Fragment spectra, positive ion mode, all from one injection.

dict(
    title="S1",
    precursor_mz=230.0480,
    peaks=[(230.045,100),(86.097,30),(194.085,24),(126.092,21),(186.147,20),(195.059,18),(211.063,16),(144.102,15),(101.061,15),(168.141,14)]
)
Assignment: Fragments with one fitting formula: 126.092 C7H12NO+. No confident formula. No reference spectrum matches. tR 0.7 min.

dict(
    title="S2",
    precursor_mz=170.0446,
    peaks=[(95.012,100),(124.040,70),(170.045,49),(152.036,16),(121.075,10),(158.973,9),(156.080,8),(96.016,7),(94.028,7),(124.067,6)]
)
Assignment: Losses from the precursor: CH2O2 to 124.040, C2H5NO2 to 95.012. Best ion formula, uncertain: C7H8NO4+. May be an in-source fragment. Confidence 0.65. tR 0.7 min.

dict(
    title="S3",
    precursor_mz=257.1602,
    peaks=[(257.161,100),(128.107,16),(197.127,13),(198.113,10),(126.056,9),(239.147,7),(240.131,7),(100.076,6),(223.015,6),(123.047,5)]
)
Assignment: Fragments with one fitting formula: 128.107 C7H14NO+, 100.076 C5H10NO+. Ranked ion formulas (unconfirmed): C11H21N4O3+ (36% of fragment height). The first would be C11H20N4O3 as [M+H]+. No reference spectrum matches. tR 1.0 min.

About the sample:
Source: Homo sapiens
Acquired on: maXis impact HD
Study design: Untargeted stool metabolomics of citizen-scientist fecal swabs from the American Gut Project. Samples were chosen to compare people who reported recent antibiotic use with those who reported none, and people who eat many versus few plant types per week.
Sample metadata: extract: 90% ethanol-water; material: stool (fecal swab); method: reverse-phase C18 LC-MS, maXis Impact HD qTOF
Dataset: American Gut Phase 1 - Metabolomics
